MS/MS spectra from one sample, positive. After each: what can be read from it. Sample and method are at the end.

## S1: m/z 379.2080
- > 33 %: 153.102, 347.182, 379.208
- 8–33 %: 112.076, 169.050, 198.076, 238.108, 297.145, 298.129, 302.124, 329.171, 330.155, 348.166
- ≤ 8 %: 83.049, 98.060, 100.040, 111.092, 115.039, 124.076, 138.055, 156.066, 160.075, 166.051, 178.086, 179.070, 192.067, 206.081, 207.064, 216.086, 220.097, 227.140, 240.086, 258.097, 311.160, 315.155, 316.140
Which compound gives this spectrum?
Ion formula probably C16H31N2O8+. Another ion of the same compound would help confirm this. RT = 1.2 min.
Assigned peaks: m/z 83.049 C5H7O+; m/z 98.060 C5H8NO+; m/z 100.040 C4H6NO2+; m/z 111.092 C6H11N2+; m/z 112.076 C6H10NO+; m/z 115.039 C5H7O3+; m/z 124.076 C7H10NO+; m/z 138.055 C7H8NO2+; m/z 153.102 C8H13N2O+; m/z 156.066 C7H10NO3+; m/z 166.051 C8H8NO3+; m/z 169.050 C8H9O4+; m/z 178.086 C10H12NO2+; m/z 179.070 C10H11O3+; m/z 192.067 C10H10NO3+ loss of C6H21NO5; m/z 198.076 C9H12NO4+ loss of C7H19NO4; m/z 206.081 C11H12NO3+ loss of C5H19NO5; m/z 207.064 C11H11O4+ loss of C5H20N2O4; m/z 216.086 C9H14NO5+ loss of C7H17NO3; m/z 297.145 C14H21N2O5+ loss of C2H10O3; m/z 298.129 C14H20NO6+ loss of C2H11NO2; m/z 302.124 C13H20NO7+ loss of C3H11NO; m/z 311.160 C15H23N2O5+ loss of CH8O3; m/z 315.155 C14H23N2O6+ loss of C2H8O2; m/z 316.140 C14H22NO7+ loss of C2H9NO; m/z 329.171 C15H25N2O6+ loss of CH6O2; m/z 330.155 C15H24NO7+ loss of CH7NO; m/z 347.182 C15H27N2O7+ loss of CH4O; m/z 348.166 C15H26NO8+ loss of CH5N; m/z 379.208 C16H31N2O8+ precursor

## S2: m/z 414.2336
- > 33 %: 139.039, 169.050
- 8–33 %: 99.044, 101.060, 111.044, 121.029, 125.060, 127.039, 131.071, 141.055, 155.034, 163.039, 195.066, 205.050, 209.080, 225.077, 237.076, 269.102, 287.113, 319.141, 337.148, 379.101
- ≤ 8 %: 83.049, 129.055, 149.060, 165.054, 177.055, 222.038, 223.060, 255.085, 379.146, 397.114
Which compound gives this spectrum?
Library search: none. No formula scored well. By mass alone: 169.050 C8H9O4+, 141.055 C7H9O3+, 139.039 C7H7O3+, 131.071 C6H11O3+, 129.055 C6H9O3+, 127.039 C6H7O3+, 125.060 C7H9O2+, 111.044 C6H7O2+, 101.060 C5H9O2+, 99.044 C5H7O2+. RT = 3.2 min

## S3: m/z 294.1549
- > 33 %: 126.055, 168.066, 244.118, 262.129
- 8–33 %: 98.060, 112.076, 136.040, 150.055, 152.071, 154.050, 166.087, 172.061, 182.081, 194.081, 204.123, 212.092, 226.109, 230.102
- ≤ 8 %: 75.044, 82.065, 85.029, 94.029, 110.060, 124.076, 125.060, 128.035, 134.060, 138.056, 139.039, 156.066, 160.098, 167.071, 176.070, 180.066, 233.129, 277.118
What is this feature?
Ion C12H24NO7+, likely [M+H]+ of C12H23NO7; structure open. RT = 2.6 min.
Assigned peaks: m/z 75.044 C3H7O2+; m/z 82.065 C5H8N+; m/z 85.029 C4H5O2+; m/z 94.029 C5H4NO+; m/z 98.060 C5H8NO+ loss of C7H16O6; m/z 110.060 C6H8NO+ loss of C6H16O6; m/z 112.076 C6H10NO+ loss of C6H14O6; m/z 124.076 C7H10NO+ loss of C5H14O6; m/z 125.060 C7H9O2+ loss of C5H15NO5; m/z 126.055 C6H8NO2+ loss of C6H16O5; m/z 128.035 C5H6NO3+ loss of C7H18O4; m/z 134.060 C8H8NO+ loss of C4H16O6; m/z 136.040 C7H6NO2+ loss of C5H18O5; m/z 138.056 C7H8NO2+ loss of C5H16O5; m/z 139.039 C7H7O3+ loss of C5H17NO4; m/z 150.055 C8H8NO2+ loss of C4H16O5; m/z 152.071 C8H10NO2+ loss of C4H14O5; m/z 154.050 C7H8NO3+ loss of C5H16O4; m/z 156.066 C7H10NO3+ loss of C5H14O4; m/z 160.098 C7H14NO3+ loss of C5H10O4; m/z 166.087 C9H12NO2+ loss of C3H12O5; m/z 167.071 C9H11O3+ loss of C3H13NO4; m/z 176.070 C10H10NO2+ loss of C2H14O5; m/z 180.066 C9H10NO3+ loss of C3H14O4; m/z 182.081 C9H12NO3+ loss of C3H12O4; m/z 194.081 C10H12NO3+ loss of C2H12O4; m/z 204.123 C9H18NO4+ loss of C3H6O3; m/z 212.092 C10H14NO4+ loss of C2H10O3; m/z 230.102 C10H16NO5+ loss of C2H8O2; m/z 244.118 C11H18NO5+ loss of CH6O2; m/z 262.129 C11H20NO6+ loss of CH4O

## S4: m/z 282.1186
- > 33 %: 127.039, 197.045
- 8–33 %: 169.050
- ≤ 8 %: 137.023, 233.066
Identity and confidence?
Ion C10H20NO8+, likely [M+NH4]+ of C10H16O8; structure open. RT = 2.6 min.
Assigned peaks: m/z 127.039 C6H7O3+ loss of C4H13NO5; m/z 137.023 C7H5O3+ loss of C3H15NO5; m/z 169.050 C8H9O4+ loss of C2H11NO4; m/z 197.045 C9H9O5+ loss of CH11NO3; m/z 233.066 C9H13O7+ loss of CH7NO

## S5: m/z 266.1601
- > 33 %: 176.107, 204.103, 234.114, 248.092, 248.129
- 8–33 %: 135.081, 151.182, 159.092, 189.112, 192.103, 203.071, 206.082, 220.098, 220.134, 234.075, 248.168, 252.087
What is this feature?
Ion formula C11H24NO6+; adduct and structure open. Another ion of the same compound would help confirm this. RT = 3.1 min

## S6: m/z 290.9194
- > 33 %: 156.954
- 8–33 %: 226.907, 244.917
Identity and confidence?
Reads as inorganic or metal-containing ion. RT = 0.7 min

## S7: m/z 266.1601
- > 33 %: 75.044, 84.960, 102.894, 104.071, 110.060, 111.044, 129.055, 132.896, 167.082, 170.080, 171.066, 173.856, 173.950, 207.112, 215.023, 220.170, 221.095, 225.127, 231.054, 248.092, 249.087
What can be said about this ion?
Ion formula probably C11H24NO6+. Another ion of the same compound would help confirm this. RT = 2.5 min

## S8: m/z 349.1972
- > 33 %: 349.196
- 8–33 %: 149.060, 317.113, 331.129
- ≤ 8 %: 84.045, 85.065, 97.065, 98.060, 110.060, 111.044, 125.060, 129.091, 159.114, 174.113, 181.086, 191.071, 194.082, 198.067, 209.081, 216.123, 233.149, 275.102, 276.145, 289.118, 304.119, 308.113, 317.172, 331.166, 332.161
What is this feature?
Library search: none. No formula scored well. Precursor loses CH4O to 317.172. By mass alone: 174.113 C8H16NO3+, 129.091 C7H13O2+, 125.060 C7H9O2+, 111.044 C6H7O2+, 110.060 C6H8NO+, 98.060 C5H8NO+, 97.065 C6H9O+, 85.065 C5H9O+, 84.045 C4H6NO+. RT = 3.5 min

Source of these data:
Source given for the study: environmental samples
Acquired on: Q Exactive
Study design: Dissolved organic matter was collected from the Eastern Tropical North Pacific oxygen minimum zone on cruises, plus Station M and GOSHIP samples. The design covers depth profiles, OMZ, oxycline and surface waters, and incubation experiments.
Extract: solid phase extraction (PPL), methanol
Material: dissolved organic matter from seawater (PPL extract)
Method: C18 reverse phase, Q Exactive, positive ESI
Data set: Lab ETNP 2017 and 2018
MassIVE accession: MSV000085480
